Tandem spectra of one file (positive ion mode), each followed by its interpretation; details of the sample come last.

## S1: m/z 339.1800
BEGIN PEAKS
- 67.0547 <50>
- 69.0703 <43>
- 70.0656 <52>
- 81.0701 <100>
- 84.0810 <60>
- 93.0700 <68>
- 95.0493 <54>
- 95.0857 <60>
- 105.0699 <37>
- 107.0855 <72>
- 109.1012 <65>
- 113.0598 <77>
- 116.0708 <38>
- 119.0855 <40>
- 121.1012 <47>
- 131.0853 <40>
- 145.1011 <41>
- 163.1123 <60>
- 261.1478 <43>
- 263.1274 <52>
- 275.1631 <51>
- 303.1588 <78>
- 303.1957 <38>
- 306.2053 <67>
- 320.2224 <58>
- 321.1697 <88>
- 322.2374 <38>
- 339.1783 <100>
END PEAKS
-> Neutral losses: H2O to 321.1697, 2 H2O to 303.1588, CH2O2 + H2O to 275.1631. Low-mass fragments fit 145.1011 C11H13+, 131.0853 C10H11+, 119.0855 C9H11+, 116.0708 C5H10NO2+, 109.1012 C8H13+, 107.0855 C8H11+, 105.0699 C8H9+, 95.0857 C7H11+, 93.0700 C7H9+, 84.0810 C5H10N+, 81.0701 C6H9+, 70.0656 C4H8N+, 69.0703 C5H9+, 67.0547 C5H7+. Often a marker: 84.0810 (lysine or pipecolate immonium), 70.0656 (proline immonium); isomers are possible. Tentative formulas, best first: C19H23N4O2+ (90% of fragment height). Retention time: 202 s.

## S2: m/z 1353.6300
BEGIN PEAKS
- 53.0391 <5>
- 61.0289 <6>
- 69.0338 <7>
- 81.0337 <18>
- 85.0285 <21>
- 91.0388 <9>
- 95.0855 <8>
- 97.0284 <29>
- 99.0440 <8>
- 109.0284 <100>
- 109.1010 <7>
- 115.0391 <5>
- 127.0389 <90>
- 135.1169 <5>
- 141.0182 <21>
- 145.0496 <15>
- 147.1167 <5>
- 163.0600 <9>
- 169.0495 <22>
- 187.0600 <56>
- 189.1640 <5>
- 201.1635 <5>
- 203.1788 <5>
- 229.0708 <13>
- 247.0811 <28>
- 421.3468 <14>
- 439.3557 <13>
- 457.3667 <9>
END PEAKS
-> Ion formula probably C63H101O31+. Retention time: 202 s.
Peak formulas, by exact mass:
- 53.0391 C4H5+
- 61.0289 C2H5O2+
- 69.0338 C4H5O+
- 81.0337 C5H5O+
- 85.0285 C4H5O2+
- 91.0388 C3H7O3+
- 95.0855 C7H11+
- 97.0284 C5H5O2+
- 99.0440 C5H7O2+
- 109.0284 C6H5O2+
- 109.1010 C8H13+
- 115.0391 C5H7O3+
- 127.0389 C6H7O3+
- 135.1169 C10H15+
- 141.0182 C6H5O4+
- 145.0496 C6H9O4+
- 147.1167 C11H15+
- 163.0600 C6H11O5+
- 169.0495 C8H9O4+
- 187.0600 C8H11O5+
- 189.1640 C14H21+
- 201.1635 C15H21+
- 203.1788 C15H23+
- 229.0708 C10H13O6+
- 247.0811 C10H15O7+
- 421.3468 C30H45O+
- 439.3557 C30H47O2+
- 457.3667 C30H49O3+

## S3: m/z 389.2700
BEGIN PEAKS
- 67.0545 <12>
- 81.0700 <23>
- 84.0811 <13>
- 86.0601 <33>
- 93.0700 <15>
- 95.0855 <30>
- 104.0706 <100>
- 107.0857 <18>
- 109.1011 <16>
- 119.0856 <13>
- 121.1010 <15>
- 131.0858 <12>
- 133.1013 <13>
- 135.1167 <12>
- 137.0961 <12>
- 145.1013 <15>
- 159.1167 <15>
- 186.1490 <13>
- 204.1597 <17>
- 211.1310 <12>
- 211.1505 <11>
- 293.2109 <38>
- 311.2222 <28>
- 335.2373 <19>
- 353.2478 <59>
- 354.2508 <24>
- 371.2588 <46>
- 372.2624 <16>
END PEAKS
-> Neutral losses: H2O to 371.2588, 2 H2O to 353.2478, 3 H2O to 335.2373, C6H6 to 311.2222. Low-mass fragments fit 159.1167 C12H15+, 145.1013 C11H13+, 135.1167 C10H15+, 133.1013 C10H13+, 131.0858 C10H11+, 119.0856 C9H11+, 109.1011 C8H13+, 107.0857 C8H11+, 104.0706 C4H10NO2+, 95.0855 C7H11+, 93.0700 C7H9+, 86.0601 C4H8NO+, 84.0811 C5H10N+, 81.0700 C6H9+, 67.0545 C5H7+. Retention time: 203 s.

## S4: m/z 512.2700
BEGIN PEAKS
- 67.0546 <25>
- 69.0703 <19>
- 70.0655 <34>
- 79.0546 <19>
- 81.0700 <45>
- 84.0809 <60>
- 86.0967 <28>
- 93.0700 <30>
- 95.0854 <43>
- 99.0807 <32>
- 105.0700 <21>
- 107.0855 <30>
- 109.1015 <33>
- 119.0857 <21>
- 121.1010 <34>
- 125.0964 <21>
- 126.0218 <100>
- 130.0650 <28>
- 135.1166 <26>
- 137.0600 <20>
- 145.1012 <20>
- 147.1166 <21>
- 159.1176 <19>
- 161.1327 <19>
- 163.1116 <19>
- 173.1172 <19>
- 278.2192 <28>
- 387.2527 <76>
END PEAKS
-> Likely formula C26H41NO7S ([M+H]+, ion C26H42NO7S+). Retention time: 204 s.
Peak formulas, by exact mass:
- 67.0546 C5H7+
- 69.0703 C5H9+
- 70.0655 C4H8N+
- 79.0546 C6H7+
- 81.0700 C6H9+
- 84.0809 C5H10N+
- 86.0967 C5H12N+
- 93.0700 C7H9+
- 95.0854 C7H11+
- 99.0807 C6H11O+
- 105.0700 C8H9+
- 107.0855 C8H11+
- 109.1015 C8H13+
- 119.0857 C9H11+
- 125.0964 C8H13O+
- 126.0218 C2H8NO3S+
- 130.0650 C9H8N+
- 135.1166 C10H15+
- 137.0600 C8H9O2+
- 145.1012 C11H13+
- 147.1166 C11H15+
- 159.1176 C12H15+
- 161.1327 C12H17+
- 163.1116 C11H15O+
- 173.1172 C9H17O3+
- 387.2527 C24H35O4+ (C2H7NO3S lost)

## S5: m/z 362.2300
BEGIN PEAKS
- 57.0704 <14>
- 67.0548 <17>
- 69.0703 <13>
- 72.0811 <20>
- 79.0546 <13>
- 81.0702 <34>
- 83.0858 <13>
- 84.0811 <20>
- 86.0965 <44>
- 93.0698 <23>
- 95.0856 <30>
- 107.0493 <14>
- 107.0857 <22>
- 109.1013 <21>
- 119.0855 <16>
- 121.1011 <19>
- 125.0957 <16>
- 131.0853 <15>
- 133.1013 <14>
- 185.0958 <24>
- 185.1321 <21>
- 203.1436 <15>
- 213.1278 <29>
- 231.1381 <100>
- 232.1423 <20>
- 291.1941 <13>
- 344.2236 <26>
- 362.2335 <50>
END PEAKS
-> Ion formula probably C21H32NO4+. Retention time: 204 s.
Peak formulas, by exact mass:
- 57.0704 C4H9+
- 67.0548 C5H7+
- 69.0703 C5H9+
- 72.0811 C4H10N+
- 79.0546 C6H7+
- 81.0702 C6H9+
- 83.0858 C6H11+
- 84.0811 C5H10N+
- 86.0965 C5H12N+
- 93.0698 C7H9+
- 95.0856 C7H11+
- 107.0493 C7H7O+
- 107.0857 C8H11+
- 109.1013 C8H13+
- 119.0855 C9H11+
- 125.0957 C8H13O+
- 131.0853 C10H11+
- 133.1013 C10H13+
- 185.0958 C13H13O+ (C8H19NO3 lost)
- 185.1321 C14H17+ (C7H15NO4 lost)
- 203.1436 C14H19O+ (C7H13NO3 lost)
- 213.1278 C15H17O+ (C6H15NO3 lost)
- 231.1381 C15H19O2+ (C6H13NO2 lost)
- 291.1941 C18H27O3+ (C3H5NO lost)
- 344.2236 C21H30NO3+ (H2O lost)
- 362.2335 C21H32NO4+ (precursor)

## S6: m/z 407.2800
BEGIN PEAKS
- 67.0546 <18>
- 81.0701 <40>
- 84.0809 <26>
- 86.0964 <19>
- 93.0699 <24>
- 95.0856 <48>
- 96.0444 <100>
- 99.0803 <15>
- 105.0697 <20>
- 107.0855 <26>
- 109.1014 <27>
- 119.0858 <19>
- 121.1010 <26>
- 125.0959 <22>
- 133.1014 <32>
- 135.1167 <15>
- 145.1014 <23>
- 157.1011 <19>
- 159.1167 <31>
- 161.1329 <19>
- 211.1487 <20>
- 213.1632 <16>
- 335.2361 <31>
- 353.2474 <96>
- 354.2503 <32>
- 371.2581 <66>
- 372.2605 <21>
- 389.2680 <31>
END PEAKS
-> Neutral losses: H2O to 389.2680, 2 H2O to 371.2581, 3 H2O to 353.2474. Low-mass fragments fit 161.1329 C12H17+, 159.1167 C12H15+, 157.1011 C12H13+, 145.1014 C11H13+, 135.1167 C10H15+, 133.1014 C10H13+, 119.0858 C9H11+, 109.1014 C8H13+, 107.0855 C8H11+, 105.0697 C8H9+, 95.0856 C7H11+, 93.0699 C7H9+, 86.0964 C5H12N+, 84.0809 C5H10N+, 81.0701 C6H9+, 67.0546 C5H7+. Often a marker: 86.0964 (leucine or isoleucine immonium), 84.0809 (lysine or pipecolate immonium); isomers are possible. Retention time: 204 s.

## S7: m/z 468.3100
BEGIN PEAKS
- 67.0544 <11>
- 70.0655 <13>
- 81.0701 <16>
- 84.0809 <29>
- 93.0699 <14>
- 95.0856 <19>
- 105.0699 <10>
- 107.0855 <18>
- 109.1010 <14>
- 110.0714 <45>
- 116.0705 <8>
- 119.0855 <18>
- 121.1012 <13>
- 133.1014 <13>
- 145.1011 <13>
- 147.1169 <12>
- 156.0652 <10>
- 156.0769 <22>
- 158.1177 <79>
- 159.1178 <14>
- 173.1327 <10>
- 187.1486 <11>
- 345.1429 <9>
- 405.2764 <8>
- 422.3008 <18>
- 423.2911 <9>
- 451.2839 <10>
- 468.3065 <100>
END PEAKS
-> Ion formula probably C24H42N3O6+. This scan alone may not settle the call. Retention time: 204 s.
Peak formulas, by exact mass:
- 67.0544 C5H7+
- 70.0655 C4H8N+
- 81.0701 C6H9+
- 84.0809 C5H10N+
- 93.0699 C7H9+
- 95.0856 C7H11+
- 105.0699 C8H9+
- 107.0855 C8H11+
- 109.1010 C8H13+
- 110.0714 C5H8N3+
- 116.0705 C5H10NO2+
- 119.0855 C9H11+
- 133.1014 C10H13+
- 145.1011 C11H13+
- 147.1169 C11H15+
- 156.0652 C7H10NO3+
- 156.0769 C6H10N3O2+
- 158.1177 C8H16NO2+
- 159.1178 C12H15+
- 173.1327 C13H17+
- 187.1486 C14H19+
- 405.2764 C23H37N2O4+ (CH5NO2 lost)
- 422.3008 C23H40N3O4+ (CH2O2 lost)
- 451.2839 C24H39N2O6+ (NH3 lost)
- 468.3065 C24H42N3O6+ (precursor)

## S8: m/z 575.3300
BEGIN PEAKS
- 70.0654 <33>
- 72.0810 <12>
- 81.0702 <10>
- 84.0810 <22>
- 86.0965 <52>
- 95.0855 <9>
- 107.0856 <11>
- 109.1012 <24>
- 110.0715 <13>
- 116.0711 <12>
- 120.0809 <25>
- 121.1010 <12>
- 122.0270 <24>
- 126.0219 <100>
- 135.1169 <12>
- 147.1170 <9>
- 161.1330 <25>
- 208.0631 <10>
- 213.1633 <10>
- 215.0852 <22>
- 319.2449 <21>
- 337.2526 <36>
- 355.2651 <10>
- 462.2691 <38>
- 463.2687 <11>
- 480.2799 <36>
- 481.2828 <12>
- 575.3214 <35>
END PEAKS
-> Low-mass fragments fit 161.1330 C12H17+, 147.1170 C11H15+, 135.1169 C10H15+, 120.0809 C8H10N+, 116.0711 C5H10NO2+, 109.1012 C8H13+, 107.0856 C8H11+, 95.0855 C7H11+, 86.0965 C5H12N+, 84.0810 C5H10N+, 81.0702 C6H9+, 72.0810 C4H10N+, 70.0654 C4H8N+. Often a marker: 120.0809 (phenylalanine immonium), 86.0965 (leucine or isoleucine immonium), 84.0810 (lysine or pipecolate immonium); isomers are possible. Retention time: 205 s.

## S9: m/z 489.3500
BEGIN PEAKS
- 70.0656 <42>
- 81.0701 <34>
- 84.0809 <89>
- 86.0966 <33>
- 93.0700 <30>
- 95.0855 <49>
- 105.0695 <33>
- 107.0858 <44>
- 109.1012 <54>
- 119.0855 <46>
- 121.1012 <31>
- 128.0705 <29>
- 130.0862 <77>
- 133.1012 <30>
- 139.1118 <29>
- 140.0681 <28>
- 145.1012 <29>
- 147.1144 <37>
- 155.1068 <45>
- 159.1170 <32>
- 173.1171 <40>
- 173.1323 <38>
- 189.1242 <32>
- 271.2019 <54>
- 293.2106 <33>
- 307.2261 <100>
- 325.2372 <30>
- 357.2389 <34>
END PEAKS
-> Low-mass fragments fit 159.1170 C12H15+, 145.1012 C11H13+, 133.1012 C10H13+, 119.0855 C9H11+, 109.1012 C8H13+, 107.0858 C8H11+, 95.0855 C7H11+, 93.0700 C7H9+, 86.0966 C5H12N+, 84.0809 C5H10N+, 81.0701 C6H9+, 70.0656 C4H8N+. Often a marker: 86.0966 (leucine or isoleucine immonium), 84.0809 (lysine or pipecolate immonium), 70.0656 (proline immonium); isomers are possible. Retention time: 205 s.

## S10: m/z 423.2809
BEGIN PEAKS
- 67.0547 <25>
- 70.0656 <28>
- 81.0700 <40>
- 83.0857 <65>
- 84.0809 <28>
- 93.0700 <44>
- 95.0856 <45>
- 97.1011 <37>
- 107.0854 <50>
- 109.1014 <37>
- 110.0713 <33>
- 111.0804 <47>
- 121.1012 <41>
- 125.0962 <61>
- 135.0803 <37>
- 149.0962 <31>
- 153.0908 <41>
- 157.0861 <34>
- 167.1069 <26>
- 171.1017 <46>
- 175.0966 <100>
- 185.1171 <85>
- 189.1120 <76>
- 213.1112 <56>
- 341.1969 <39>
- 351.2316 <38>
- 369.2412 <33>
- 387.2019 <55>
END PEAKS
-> Low-mass fragments fit 109.1014 C8H13+, 107.0854 C8H11+, 97.1011 C7H13+, 95.0856 C7H11+, 93.0700 C7H9+, 84.0809 C5H10N+, 83.0857 C6H11+, 81.0700 C6H9+, 70.0656 C4H8N+, 67.0547 C5H7+. Often a marker: 84.0809 (lysine or pipecolate immonium), 70.0656 (proline immonium); isomers are possible. Retention time: 206 s.

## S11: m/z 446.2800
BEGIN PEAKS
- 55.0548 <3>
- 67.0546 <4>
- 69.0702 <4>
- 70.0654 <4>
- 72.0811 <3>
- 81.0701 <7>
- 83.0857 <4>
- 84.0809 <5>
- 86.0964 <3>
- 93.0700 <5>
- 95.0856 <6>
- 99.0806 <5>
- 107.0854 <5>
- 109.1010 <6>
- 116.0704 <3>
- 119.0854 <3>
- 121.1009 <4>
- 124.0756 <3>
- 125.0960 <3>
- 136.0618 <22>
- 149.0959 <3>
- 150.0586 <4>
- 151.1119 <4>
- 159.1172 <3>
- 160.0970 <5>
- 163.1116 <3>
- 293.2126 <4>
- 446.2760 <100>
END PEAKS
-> Low-mass fragments fit 159.1172 C12H15+, 119.0854 C9H11+, 116.0704 C5H10NO2+, 109.1010 C8H13+, 107.0854 C8H11+, 95.0856 C7H11+, 93.0700 C7H9+, 86.0964 C5H12N+, 84.0809 C5H10N+, 83.0857 C6H11+, 81.0701 C6H9+, 72.0811 C4H10N+, 70.0654 C4H8N+, 69.0702 C5H9+, 67.0546 C5H7+, 55.0548 C4H7+. Often a marker: 86.0964 (leucine or isoleucine immonium), 84.0809 (lysine or pipecolate immonium), 70.0654 (proline immonium); isomers are possible. Retention time: 206 s.

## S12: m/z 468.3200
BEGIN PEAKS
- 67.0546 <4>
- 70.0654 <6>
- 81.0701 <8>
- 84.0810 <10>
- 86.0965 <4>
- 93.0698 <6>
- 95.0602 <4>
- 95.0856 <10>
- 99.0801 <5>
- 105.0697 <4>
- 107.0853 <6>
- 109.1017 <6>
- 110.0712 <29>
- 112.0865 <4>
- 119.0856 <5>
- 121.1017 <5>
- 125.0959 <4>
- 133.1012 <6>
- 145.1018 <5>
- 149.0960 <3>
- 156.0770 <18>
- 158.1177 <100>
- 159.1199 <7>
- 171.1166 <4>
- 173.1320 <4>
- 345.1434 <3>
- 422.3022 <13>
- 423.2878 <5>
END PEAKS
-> Low-mass fragments fit 133.1012 C10H13+, 119.0856 C9H11+, 109.1017 C8H13+, 107.0853 C8H11+, 95.0856 C7H11+, 93.0698 C7H9+, 84.0810 C5H10N+, 81.0701 C6H9+, 70.0654 C4H8N+. Tentative formulas, best first: C28H42N3O3+ (96% of fragment height). Retention time: 207 s.

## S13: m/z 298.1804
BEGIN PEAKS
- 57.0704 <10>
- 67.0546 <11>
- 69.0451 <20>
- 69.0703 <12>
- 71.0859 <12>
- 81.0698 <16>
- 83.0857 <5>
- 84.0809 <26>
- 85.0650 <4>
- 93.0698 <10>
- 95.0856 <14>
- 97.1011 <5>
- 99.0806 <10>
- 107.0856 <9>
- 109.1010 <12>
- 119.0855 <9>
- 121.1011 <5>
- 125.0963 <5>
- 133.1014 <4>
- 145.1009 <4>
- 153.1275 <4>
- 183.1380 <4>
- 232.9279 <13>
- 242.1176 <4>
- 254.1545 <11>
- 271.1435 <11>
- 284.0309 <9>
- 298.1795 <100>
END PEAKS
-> Neutral losses: C4H8 to 242.1176. Low-mass fragments fit 145.1009 C11H13+, 133.1014 C10H13+, 119.0855 C9H11+, 109.1010 C8H13+, 107.0856 C8H11+, 97.1011 C7H13+, 95.0856 C7H11+, 93.0698 C7H9+, 84.0809 C5H10N+, 83.0857 C6H11+, 81.0698 C6H9+, 71.0859 C5H11+, 69.0703 C5H9+, 69.0451 C3H5N2+, 67.0546 C5H7+, 57.0704 C4H9+. Often a marker: 84.0809 (lysine or pipecolate immonium); isomers are possible. Retention time: 207 s.

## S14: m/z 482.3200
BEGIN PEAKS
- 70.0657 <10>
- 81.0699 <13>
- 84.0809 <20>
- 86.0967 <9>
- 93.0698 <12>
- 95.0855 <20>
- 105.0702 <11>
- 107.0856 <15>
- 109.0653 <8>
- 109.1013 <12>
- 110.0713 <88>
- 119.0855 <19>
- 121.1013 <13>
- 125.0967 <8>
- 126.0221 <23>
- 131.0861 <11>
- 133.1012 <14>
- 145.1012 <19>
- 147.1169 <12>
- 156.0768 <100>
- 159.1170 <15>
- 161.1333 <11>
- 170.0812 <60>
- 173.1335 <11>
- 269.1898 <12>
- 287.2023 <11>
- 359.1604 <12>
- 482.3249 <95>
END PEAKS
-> Low-mass fragments fit 173.1335 C13H17+, 161.1333 C12H17+, 159.1170 C12H15+, 147.1169 C11H15+, 145.1012 C11H13+, 133.1012 C10H13+, 131.0861 C10H11+, 119.0855 C9H11+, 109.1013 C8H13+, 107.0856 C8H11+, 105.0702 C8H9+, 95.0855 C7H11+, 93.0698 C7H9+, 86.0967 C5H12N+, 84.0809 C5H10N+, 81.0699 C6H9+, 70.0657 C4H8N+. Often a marker: 84.0809 (lysine or pipecolate immonium); isomers are possible. Tentative formulas, best first: C23H49NO7P+ (96% of fragment height). Retention time: 207 s.

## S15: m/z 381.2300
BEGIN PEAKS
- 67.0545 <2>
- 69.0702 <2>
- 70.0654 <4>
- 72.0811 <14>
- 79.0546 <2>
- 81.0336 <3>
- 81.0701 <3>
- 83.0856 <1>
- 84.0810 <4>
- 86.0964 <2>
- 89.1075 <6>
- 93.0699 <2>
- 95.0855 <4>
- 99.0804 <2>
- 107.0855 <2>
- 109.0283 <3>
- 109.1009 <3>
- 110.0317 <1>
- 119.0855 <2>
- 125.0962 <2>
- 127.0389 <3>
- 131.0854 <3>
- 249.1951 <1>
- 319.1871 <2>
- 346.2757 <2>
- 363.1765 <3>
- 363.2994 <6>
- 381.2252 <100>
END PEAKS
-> Low-mass fragments fit 131.0854 C10H11+, 119.0855 C9H11+, 109.1009 C8H13+, 107.0855 C8H11+, 95.0855 C7H11+, 93.0699 C7H9+, 89.1075 C4H13N2+, 86.0964 C5H12N+, 84.0810 C5H10N+, 83.0856 C6H11+, 81.0701 C6H9+, 79.0546 C6H7+, 72.0811 C4H10N+, 70.0654 C4H8N+, 69.0702 C5H9+, 67.0545 C5H7+. Often a marker: 86.0964 (leucine or isoleucine immonium), 84.0810 (lysine or pipecolate immonium), 70.0654 (proline immonium); isomers are possible. Retention time: 209 s.

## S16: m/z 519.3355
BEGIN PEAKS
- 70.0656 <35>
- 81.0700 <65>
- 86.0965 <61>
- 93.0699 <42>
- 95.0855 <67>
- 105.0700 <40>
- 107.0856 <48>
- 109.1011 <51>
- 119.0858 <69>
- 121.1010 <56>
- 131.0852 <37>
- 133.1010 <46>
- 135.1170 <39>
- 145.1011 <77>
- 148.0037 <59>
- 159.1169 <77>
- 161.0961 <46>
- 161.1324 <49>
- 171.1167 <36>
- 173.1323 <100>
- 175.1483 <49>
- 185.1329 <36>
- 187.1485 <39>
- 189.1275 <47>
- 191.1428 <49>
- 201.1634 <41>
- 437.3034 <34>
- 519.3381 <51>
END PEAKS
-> Low-mass fragments fit 173.1323 C13H17+, 171.1167 C13H15+, 161.1324 C12H17+, 159.1169 C12H15+, 145.1011 C11H13+, 135.1170 C10H15+, 133.1010 C10H13+, 119.0858 C9H11+, 109.1011 C8H13+, 107.0856 C8H11+, 105.0700 C8H9+, 95.0855 C7H11+, 93.0699 C7H9+, 86.0965 C5H12N+, 81.0700 C6H9+, 70.0656 C4H8N+. Often a marker: 86.0965 (leucine or isoleucine immonium), 70.0656 (proline immonium); isomers are possible. Retention time: 209 s.

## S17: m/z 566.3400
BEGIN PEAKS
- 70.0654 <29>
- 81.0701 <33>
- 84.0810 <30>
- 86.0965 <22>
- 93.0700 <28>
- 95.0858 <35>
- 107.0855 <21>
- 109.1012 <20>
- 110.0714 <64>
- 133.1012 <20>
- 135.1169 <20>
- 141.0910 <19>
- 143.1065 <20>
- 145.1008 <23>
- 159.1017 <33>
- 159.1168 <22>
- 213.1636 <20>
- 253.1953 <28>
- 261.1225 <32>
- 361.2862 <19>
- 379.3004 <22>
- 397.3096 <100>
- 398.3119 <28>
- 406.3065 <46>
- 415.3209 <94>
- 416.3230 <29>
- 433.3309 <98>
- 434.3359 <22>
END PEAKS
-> Ion formula probably C27H52NO9S+. Likely class: Steroids and steroid derivatives. Retention time: 210 s.
Peak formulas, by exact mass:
- 81.0701 C6H9+
- 93.0700 C7H9+
- 95.0858 C7H11+
- 107.0855 C8H11+
- 109.1012 C8H13+
- 133.1012 C10H13+
- 135.1169 C10H15+
- 141.0910 C8H13O2+
- 143.1065 C8H15O2+
- 145.1008 C11H13+
- 159.1017 C8H15O3+
- 159.1168 C12H15+
- 213.1636 C16H21+
- 253.1953 C19H25+
- 379.3004 C24H43OS+ (C3H9NO8 lost)
- 415.3209 C24H47O3S+ (C3H5NO6 lost)

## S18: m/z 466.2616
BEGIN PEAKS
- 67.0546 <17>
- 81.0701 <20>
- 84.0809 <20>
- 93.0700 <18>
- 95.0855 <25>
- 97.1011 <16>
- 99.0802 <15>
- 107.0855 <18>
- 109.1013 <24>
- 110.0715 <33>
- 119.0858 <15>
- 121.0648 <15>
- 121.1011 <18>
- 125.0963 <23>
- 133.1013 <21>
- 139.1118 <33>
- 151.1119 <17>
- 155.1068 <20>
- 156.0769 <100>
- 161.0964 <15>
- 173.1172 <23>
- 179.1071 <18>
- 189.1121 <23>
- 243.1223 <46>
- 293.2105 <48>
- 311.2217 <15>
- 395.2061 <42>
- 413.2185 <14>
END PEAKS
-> Ion formula probably C19H41NNaO10+. Another ion of the same compound would help confirm this. Retention time: 210 s.
Peak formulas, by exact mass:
- 67.0546 C5H7+
- 81.0701 C6H9+
- 84.0809 C5H10N+
- 93.0700 C7H9+
- 95.0855 C7H11+
- 97.1011 C7H13+
- 99.0802 C6H11O+
- 107.0855 C8H11+
- 109.1013 C8H13+
- 119.0858 C9H11+
- 121.0648 C8H9O+
- 125.0963 C8H13O+
- 133.1013 C10H13+
- 139.1118 C9H15O+
- 151.1119 C10H15O+
- 155.1068 C9H15O2+
- 161.0964 C11H13O+
- 173.1172 C9H17O3+
- 179.1071 C11H15O2+
- 189.1121 C9H17O4+

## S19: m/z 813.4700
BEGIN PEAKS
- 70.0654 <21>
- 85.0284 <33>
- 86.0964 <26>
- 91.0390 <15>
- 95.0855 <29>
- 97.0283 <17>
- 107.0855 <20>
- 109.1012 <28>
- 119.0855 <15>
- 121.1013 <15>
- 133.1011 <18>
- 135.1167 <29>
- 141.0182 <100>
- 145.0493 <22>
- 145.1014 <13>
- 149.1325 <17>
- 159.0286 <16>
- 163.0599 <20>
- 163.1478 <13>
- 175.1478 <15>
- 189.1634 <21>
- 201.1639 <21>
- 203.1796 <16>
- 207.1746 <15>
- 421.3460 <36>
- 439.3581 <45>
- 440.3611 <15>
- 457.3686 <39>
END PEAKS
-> Low-mass fragments fit 149.1325 C11H17+, 145.1014 C11H13+, 135.1167 C10H15+, 133.1011 C10H13+, 119.0855 C9H11+, 109.1012 C8H13+, 107.0855 C8H11+, 95.0855 C7H11+, 91.0390 C3H7O3+, 86.0964 C5H12N+, 85.0284 C4H5O2+, 70.0654 C4H8N+. Often a marker: 86.0964 (leucine or isoleucine immonium), 70.0654 (proline immonium); isomers are possible. Retention time: 210 s.

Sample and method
Organism or sample type: Mus musculus
Acquired on: Q Exactive
Preparation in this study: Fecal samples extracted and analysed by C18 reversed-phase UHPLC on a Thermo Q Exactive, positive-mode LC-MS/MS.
Material: feces
Treatment: control (no sleep disruption)
Strain: C57BL/6N
Time: before sleep disruption
Medium: regular chow diet
Method: C18 RP UHPLC, Q Exactive, positive mode
Latitude and longitude as deposited: 42.06 N, 87.67 W
Dataset: ONR MouseStudy
